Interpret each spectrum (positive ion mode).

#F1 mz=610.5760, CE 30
(67.0874, 22), (81.0466, 22), (255.2344, 32), (283.2625, 999) C18H35O2+, (337.9608, 24), (423.5183, 29), (484.6761, 27), (610.5755, 128) C38H76NO4+ precursor
Best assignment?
Tentative composition C38H76NO4+. Elutes at 1111 s.
Possible structures for C38H76NO4 [M]+ (probability): bis(2-hexadecanoyloxyethyl)-dimethylazanium, CCCCCCCCCCCCCCCC(=O)OCC[N+](C)(C)CCOC(=O)CCCCCCCCCCCCCCC 0.46; other 0.54

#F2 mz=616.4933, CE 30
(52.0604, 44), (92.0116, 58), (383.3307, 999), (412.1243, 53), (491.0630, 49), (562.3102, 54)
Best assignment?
Ranked ion formulas (unconfirmed): C38H66NO5+ (score 0.44, explains 47%). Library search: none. Elutes at 1079 s.

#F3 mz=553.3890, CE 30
(92.0045, 170), (92.0107, 467), (174.1882, 215), (215.7889, 230), (264.2617, 210), (313.1793, 999) C15H30NaO3S+, (350.1669, 217), (358.8704, 204)
What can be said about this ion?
Likely CCCCCCCCCCCCOC(=O)CCSCCC(=O)OCCCCCCC(O)CCCCC or a close isomer (C30H58O5S, [M+Na]+). Class: Carboxylic acids and derivatives. Another ion of the same compound would help confirm this. Elutes at 1101 s.

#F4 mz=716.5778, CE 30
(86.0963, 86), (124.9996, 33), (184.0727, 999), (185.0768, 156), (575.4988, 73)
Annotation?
Ion formula C40H80N2O6P+; adduct and structure open. The selected precursor is its M+1 isotope peak. Elutes at 1127 s.

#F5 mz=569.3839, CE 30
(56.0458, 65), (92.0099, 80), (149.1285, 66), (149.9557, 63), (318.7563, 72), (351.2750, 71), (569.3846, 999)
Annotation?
Ion formula C30H58NaO6S+; adduct and structure open. Another ion of the same compound would help confirm this. Elutes at 1102 s.

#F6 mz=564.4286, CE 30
(57.0700, 113) C4H9+, (71.0854, 111) C5H11+, (73.0283, 52) C3H5O2+, (85.1007, 49) C6H13+, (89.8967, 36), (102.9849, 154) C3H3O2S+, (120.9953, 999) C3H5O3S+, (165.0545, 39), (193.0172, 212), (211.0276, 45), (215.0916, 42) C10H15O5+, (222.0820, 44), (300.7349, 40), (305.3055, 36)
What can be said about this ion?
Ion C30H62NO6S+, likely [M+NH4]+ of C30H58O6S; structure open. Elutes at 1100 s.
Possible structures for C30H58O6S [M+NH4]+ (probability): Propanoic acid, 3,3'-sulfonylbis-, didodecyl ester, CCCCCCCCCCCCOC(=O)CCS(=O)(=O)CCC(=O)OCCCCCCCCCCCC 0.46; other 0.54

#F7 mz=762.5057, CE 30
(55.0542, 107) C4H7+, (57.0700, 48) C4H9+, (67.0542, 307) C5H7+, (69.0542, 40), (69.0696, 193) C5H9+, (79.0541, 186) C6H7+, (81.0697, 318) C6H9+, (83.0852, 144) C6H11+, (91.0540, 280) C7H7+, (92.0076, 50), (93.0698, 277) C7H9+, (95.0853, 313) C7H11+, (97.1015, 161) C7H13+, (105.0696, 151) C8H9+, (107.0850, 137) C8H11+, (109.1008, 147) C8H13+, (111.1164, 41) C8H15+, (117.0695, 156) C9H9+, (119.0853, 204) C9H11+, (121.1010, 201) C9H13+, (123.1166, 72) C9H15+, (129.0699, 77) C10H9+, (131.0851, 172) C10H11+, (133.1011, 59) C10H13+, (135.1159, 174) C10H15+, (145.1011, 107) C11H13+, (149.1324, 71) C11H17+, (157.1010, 61) C12H13+, (159.1166, 57) C12H15+, (171.1164, 43) C13H15+, (184.0729, 114) C5H15NO4P+, (237.2208, 138) C16H29O+, (280.2620, 46) C18H34NO+, (311.2587, 155), (354.2767, 92) C17H41NO4P+, (621.4841, 999)
What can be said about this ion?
Ion formula C43H73NO8P+; adduct and structure open. Class: Glycerophospholipids. Elutes at 1104 s.

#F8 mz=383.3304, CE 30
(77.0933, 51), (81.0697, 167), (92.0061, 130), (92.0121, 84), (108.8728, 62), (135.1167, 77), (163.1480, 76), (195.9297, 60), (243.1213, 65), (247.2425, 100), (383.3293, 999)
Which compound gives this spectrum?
Tentative composition C27H43O+. Elutes at 1112 s.

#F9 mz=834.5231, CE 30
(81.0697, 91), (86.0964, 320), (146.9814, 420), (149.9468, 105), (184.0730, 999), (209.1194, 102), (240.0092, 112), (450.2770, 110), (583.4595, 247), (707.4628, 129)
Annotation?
Low-mass fragments fit 86.0964 C5H12N+, 81.0697 C6H9+. No confident formula. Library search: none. Elutes at 1129 s.

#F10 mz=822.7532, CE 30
(57.0698, 339) C4H9+, (69.0700, 358) C5H9+, (71.0854, 317) C5H11+, (81.0697, 296) C6H9+, (83.0852, 373) C6H11+, (85.1010, 318) C6H13+, (88.8631, 255), (92.0074, 822), (95.0853, 799) C7H11+, (102.8795, 290), (109.1014, 388) C8H13+, (191.0583, 346), (549.4883, 999), (551.4976, 506), (696.6486, 407) C43H86NO5+
What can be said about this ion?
Ion formula C51H100NO6+; adduct and structure open. Class: Glycerolipids. Elutes at 1057 s.

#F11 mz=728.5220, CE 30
(68.0900, 22), (86.0964, 96) C5H12N+, (184.0727, 999) C5H15NO4P+, (519.0668, 35)
What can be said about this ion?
Ion C40H75NO8P+, likely [M+H]+ of C40H74NO8P; structure open. Class: Glycerophospholipids. Elutes at 1055 s.

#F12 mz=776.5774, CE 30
(86.0965, 102) C5H12N+, (92.0053, 65), (92.0116, 113), (124.9997, 40) C2H6O4P+, (146.9817, 60), (184.0731, 999) C5H15NO4P+, (296.0091, 36), (344.0771, 29), (560.0035, 34)
What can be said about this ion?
Ion C42H83NO9P+, likely [M+H]+ of C42H82NO9P; structure open. Class: Glycerophospholipids. Elutes at 1095 s.

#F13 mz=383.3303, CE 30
(81.0697, 108) C6H9+, (81.9230, 17), (83.0854, 17) C6H11+, (93.0697, 22) C7H9+, (95.0852, 36) C7H11+, (107.0487, 25) C7H7O+, (109.1019, 18) C8H13+, (123.1169, 18) C9H15+, (149.1327, 21) C11H17+, (163.1482, 23) C12H19+, (247.2425, 19), (263.1589, 18), (278.1026, 18), (383.3293, 999) C27H43O+ precursor
Annotation?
Ion C27H43O+, likely [M+H]+ of C27H42O; structure open. Elutes at 1051 s.
Possible structures for C27H42O [M+H]+ (probability): 3,5-cholestadien-7-one, CC(C)CCCC(C)C1CCC2C3C(=O)C=C4C=CCCC4(C)C3CCC12C 0.40; CC(C)CCCC(C)C1CCC2C3=CC=C4CC(=O)CCC4(C)C3CCC21C 0.21; CC(C)CCCC(C)C1CCC2C3C(C=O)=C4C=CCCC4(C)C3CCC12C 0.10; CC(C)CCCC(C)C1CCC2C3CC=C4C(=O)C=CCC4(C)C3CCC12C 0.04; CC(C)CCCC(C)C1CCC2C3CC(=O)C4=CC=CCC4(C)C3CCC12C 0.04; other 0.21

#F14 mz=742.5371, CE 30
(55.0785, 27), (57.0026, 26), (86.0961, 55) C5H12N+, (88.8707, 36), (92.0068, 41), (92.0117, 58), (94.0382, 30), (107.1154, 37), (146.9385, 31), (162.9556, 49), (184.0728, 999) C5H15NO4P+, (215.0320, 36), (234.9050, 31), (258.7625, 38), (700.8998, 38)
Which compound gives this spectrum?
Tentative composition C41H77NO8P+. Class: Glycerophospholipids. Elutes at 1090 s.

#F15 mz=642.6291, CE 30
(216.8110, 64), (308.2943, 130) C20H38NO+, (335.3401, 581) C22H43N2+, (348.8772, 64), (535.9476, 65), (642.6260, 999) C42H80N3O+ precursor
Annotation?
Ion C42H80N3O+, likely [M]+ of C42H80N3O; structure open. Elutes at 1084 s.
Possible structures for C42H80N3O [M]+ (probability): CCCCCCCCC=CCCCCCCCC(=O)NCC[N+]1(CC)CCN=C1CCCCCCCC=CCCCCCCCC 0.43; CCCCCCCCC=CCCCCCCCCC1=NCC[N+]1(C)CCNC(=O)CCCCCCCC=CCCCCCCCC 0.04; CCCCCCCCC=CCCCCCCCC(=O)NCC[N+]1=C(CCCCCCCC=CCCCCCCCC)N(CC)CC1 0.03; other 0.50

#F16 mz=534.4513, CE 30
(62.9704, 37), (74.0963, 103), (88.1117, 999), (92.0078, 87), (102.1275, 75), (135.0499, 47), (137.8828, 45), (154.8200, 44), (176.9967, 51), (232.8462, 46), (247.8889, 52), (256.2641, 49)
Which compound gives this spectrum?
Low-mass fragments fit 102.1275 C6H16N+, 88.1117 C5H14N+, 74.0963 C4H12N+. Ranked ion formulas (unconfirmed): C33H60NO4+ (score 0.65, explains 44%). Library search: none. Elutes at 1083 s.

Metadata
Sample origin: Mus musculus
MS platform: Thermo Q Exactive Orbitrap
Material: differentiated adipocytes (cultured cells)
Time: 96 h
Dose: 100 uM
Genotype: wild type
Treatment: even-chain fatty acid mix (FA 16:0, FA 16:1(9Z))
Strain: 3T3-L1
Dataset: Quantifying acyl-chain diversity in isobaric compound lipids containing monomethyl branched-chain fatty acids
